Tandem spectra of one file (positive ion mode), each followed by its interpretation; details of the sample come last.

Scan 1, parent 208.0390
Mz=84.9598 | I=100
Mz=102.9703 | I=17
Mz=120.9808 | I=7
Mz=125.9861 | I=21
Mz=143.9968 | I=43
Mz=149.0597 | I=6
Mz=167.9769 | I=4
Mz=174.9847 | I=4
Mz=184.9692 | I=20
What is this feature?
Probably not a sample metabolite as such: calcium adduct ion, CaC7H10N3O2+. tR 43 s.

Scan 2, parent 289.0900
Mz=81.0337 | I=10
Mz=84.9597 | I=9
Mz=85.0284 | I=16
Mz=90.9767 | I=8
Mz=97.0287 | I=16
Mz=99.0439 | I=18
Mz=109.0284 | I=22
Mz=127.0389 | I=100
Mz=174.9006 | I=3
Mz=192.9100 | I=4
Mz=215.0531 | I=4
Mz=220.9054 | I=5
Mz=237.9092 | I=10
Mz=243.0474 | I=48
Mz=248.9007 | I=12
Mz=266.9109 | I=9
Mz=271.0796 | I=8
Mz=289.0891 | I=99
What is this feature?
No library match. Ranked ion formulas (unconfirmed): C10H18NaO8+ (64% of fragment height); C16H17O3S+ (64% of fragment height). Neutral losses: C2H6O to 243.0474. By mass alone: 127.0389 C6H7O3+, 109.0284 C6H5O2+, 99.0439 C5H7O2+, 97.0287 C5H5O2+, 85.0284 C4H5O2+, 81.0337 C5H5O+. tR 31 s.

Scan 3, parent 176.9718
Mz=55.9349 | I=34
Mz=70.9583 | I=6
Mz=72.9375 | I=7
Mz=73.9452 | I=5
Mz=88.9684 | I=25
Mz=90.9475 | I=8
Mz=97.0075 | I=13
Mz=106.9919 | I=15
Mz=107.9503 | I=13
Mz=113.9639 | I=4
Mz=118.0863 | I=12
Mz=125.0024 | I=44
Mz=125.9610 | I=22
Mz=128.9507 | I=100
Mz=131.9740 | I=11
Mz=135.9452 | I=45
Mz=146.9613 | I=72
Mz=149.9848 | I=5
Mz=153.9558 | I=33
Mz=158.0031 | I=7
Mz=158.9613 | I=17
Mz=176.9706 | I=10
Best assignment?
Reads as inorganic or metal-containing ion. tR 42 s.

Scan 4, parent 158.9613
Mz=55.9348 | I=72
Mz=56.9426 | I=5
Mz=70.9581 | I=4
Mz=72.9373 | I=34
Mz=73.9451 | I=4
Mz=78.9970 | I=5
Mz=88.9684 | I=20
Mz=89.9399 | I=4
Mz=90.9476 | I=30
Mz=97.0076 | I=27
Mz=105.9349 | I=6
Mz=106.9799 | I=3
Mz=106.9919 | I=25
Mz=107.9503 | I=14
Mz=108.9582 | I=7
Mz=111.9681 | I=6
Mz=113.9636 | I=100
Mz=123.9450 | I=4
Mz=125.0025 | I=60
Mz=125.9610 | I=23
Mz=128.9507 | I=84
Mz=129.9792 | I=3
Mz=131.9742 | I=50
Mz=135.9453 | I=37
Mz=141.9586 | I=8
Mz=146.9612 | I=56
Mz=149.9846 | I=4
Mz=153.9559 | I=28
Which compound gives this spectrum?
Reads as inorganic or metal-containing ion. tR 45 s.

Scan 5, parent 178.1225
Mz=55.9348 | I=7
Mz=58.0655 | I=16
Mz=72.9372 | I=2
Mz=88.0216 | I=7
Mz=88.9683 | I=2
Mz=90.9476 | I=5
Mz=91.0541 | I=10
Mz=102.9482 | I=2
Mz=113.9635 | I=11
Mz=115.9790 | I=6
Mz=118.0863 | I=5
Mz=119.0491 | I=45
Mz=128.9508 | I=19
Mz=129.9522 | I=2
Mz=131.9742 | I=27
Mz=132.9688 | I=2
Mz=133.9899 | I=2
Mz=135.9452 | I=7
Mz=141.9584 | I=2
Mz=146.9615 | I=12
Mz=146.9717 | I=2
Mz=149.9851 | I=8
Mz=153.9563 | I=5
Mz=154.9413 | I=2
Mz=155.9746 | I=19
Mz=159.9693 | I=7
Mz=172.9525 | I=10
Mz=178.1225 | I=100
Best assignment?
C11H16NO+; most likely C11H16NO as [M]+. No structure assigned. tR 45 s.

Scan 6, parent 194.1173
Mz=58.0656 | I=17 | assignment=C3H8N+
Mz=89.0597 | I=8
Mz=107.0490 | I=2 | assignment=C7H7O+ loss of C4H9NO
Mz=135.0440 | I=53 | assignment=C8H7O2+ loss of C3H9N
Mz=138.0661 | I=2
Mz=140.9866 | I=2
Mz=141.9703 | I=2
Mz=169.0179 | I=2
Mz=170.9728 | I=3
Mz=171.0339 | I=2
Mz=194.1175 | I=100 | assignment=C11H16NO2+ (precursor)
Identity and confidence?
[M]+ of C11H16NO2; best candidate, uncertain: (4-carboxyphenyl)methyl-trimethylazanium, C[N+](C)(C)Cc1ccc(C(=O)O)cc1. tR 29 s.
Chance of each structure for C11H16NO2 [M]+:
- (4-carboxyphenyl)methyl-trimethylazanium, C[N+](C)(C)Cc1ccc(C(=O)O)cc1, p=0.55
- (3-carboxyphenyl)methyl-trimethylazanium, C[N+](C)(C)Cc1cccc(C(=O)O)c1, p=0.06
- none of these, p=0.39

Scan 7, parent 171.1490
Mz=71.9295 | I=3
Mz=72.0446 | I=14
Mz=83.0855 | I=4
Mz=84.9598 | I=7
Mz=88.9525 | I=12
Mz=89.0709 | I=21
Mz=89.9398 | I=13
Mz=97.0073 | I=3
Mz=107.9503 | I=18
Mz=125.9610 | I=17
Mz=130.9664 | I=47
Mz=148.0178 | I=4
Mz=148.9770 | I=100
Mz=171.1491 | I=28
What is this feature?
Ion formula probably C9H19N2O+. Much of the strong signal is not assigned to this ion. tR 11 s.

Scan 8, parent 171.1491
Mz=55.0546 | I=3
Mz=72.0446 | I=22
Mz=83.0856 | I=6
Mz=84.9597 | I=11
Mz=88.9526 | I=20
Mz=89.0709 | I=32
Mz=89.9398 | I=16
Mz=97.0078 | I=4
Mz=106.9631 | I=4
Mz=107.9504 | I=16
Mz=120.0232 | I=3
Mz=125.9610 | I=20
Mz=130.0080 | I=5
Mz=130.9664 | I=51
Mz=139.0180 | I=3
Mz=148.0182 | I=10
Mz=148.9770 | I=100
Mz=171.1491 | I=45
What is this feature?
Ion formula probably C9H19N2O+. Much of the strong signal is not assigned to this ion. tR 41 s.

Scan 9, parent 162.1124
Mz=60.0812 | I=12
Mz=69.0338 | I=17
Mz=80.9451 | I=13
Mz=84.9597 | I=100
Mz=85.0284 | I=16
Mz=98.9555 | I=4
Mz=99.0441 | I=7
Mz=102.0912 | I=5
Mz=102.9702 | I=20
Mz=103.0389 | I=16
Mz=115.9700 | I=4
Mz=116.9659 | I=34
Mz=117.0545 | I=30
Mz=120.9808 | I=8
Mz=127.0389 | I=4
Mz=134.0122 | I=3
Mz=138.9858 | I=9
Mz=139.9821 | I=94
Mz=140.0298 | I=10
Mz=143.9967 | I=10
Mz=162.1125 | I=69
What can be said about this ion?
Ion formula C7H16NO3+; adduct and structure open. Much of the strong signal is not assigned to this ion. tR 39 s.

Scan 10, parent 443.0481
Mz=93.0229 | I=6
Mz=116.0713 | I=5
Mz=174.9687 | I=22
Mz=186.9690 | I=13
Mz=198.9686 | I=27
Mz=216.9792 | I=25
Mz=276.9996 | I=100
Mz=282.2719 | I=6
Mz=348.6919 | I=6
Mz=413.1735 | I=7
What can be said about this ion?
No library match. Ranked ion formulas (unconfirmed): C19H15N4O5S2+ (81% of fragment height). tR 46 s.

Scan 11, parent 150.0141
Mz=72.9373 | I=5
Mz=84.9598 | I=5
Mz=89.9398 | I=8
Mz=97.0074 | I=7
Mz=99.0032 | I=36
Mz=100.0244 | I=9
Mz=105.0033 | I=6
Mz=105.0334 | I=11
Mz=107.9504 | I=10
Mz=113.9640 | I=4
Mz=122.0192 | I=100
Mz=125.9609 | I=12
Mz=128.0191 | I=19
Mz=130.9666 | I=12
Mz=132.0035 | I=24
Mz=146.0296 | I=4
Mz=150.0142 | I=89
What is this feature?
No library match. No formula scored well. Neutral losses: H2O to 132.0035, CO to 122.0192. tR 41 s.

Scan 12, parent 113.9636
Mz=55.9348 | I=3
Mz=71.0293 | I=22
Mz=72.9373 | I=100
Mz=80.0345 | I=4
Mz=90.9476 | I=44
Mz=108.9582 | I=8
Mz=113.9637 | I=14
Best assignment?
Probably not a sample metabolite as such: iron adduct ion, FeC2H4NO+. tR 38 s.

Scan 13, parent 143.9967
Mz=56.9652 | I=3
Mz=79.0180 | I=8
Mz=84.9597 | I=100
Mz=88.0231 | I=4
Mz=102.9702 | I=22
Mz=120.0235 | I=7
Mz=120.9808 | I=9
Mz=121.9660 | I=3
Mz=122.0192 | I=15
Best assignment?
Reads as inorganic or metal-containing ion. tR 42 s.

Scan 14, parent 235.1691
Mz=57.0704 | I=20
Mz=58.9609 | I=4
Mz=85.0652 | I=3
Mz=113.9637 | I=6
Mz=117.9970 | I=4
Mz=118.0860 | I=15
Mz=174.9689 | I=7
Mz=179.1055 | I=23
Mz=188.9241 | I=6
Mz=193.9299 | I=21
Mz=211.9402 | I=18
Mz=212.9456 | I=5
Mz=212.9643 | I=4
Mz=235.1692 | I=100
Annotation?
Ion formula probably C15H23O2+. tR 37 s.

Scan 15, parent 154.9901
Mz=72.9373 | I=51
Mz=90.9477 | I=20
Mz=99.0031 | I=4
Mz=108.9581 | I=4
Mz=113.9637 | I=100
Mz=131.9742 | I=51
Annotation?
Reads as inorganic or metal-containing ion. tR 32 s.

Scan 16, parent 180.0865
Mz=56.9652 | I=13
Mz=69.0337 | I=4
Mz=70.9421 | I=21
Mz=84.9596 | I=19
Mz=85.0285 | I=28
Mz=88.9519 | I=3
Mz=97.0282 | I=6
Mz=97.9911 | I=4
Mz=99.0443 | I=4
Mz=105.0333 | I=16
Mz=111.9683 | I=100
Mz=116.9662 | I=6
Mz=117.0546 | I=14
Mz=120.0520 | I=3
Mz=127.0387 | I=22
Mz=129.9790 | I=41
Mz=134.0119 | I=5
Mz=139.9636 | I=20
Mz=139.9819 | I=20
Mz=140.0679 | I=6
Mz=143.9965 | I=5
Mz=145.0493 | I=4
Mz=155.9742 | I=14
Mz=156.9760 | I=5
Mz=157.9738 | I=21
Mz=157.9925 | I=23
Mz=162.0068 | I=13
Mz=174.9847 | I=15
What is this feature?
Ion formula probably C6H14NO5+. Much of the strong signal is not assigned to this ion. tR 43 s.

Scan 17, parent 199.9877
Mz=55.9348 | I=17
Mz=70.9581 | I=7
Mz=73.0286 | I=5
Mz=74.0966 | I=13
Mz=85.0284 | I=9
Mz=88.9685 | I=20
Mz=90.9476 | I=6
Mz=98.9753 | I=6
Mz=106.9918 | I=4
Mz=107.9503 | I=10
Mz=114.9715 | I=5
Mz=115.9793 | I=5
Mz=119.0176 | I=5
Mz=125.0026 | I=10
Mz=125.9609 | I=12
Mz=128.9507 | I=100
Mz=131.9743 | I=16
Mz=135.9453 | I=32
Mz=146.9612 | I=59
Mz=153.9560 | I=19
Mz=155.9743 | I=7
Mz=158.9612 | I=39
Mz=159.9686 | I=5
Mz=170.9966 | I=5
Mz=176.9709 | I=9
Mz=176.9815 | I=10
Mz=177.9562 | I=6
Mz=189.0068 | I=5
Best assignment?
Reads as inorganic or metal-containing ion. tR 39 s.

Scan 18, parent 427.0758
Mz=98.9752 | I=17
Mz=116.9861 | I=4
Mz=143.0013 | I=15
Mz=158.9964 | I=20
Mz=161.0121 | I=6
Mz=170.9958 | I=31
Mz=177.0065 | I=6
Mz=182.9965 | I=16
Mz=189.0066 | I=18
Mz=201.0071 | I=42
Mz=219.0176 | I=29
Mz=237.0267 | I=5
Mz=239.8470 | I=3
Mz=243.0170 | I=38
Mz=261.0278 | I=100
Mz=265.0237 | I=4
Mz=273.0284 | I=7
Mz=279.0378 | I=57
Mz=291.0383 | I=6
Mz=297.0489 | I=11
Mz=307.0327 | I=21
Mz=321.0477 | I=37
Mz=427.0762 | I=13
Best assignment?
Reads as metal adduct ion. tR 44 s.

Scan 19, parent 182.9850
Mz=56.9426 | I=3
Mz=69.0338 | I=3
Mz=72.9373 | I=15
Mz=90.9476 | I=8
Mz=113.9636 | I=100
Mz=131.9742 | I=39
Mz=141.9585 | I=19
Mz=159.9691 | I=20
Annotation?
Reads as inorganic or metal-containing ion. tR 38 s.

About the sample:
Source given for the study: Homo sapiens
Acquired on: Q Exactive
Preparation in this study: Thermo Q Exactive, C18 reversed-phase UHPLC, positive polarity data-dependent LC-MS/MS.
Study design: Commercial baby formula products were profiled by untargeted LC-MS/MS as part of a food metabolomics project. The design is a small set of different formula products plus a solvent blank, without replicates.
Method: C18 RP-UHPLC, positive mode, Q Exactive
Material: baby formula
Product: Abbott Pro Sensitive
Dataset: FOOD Project - Baby Formula
Repository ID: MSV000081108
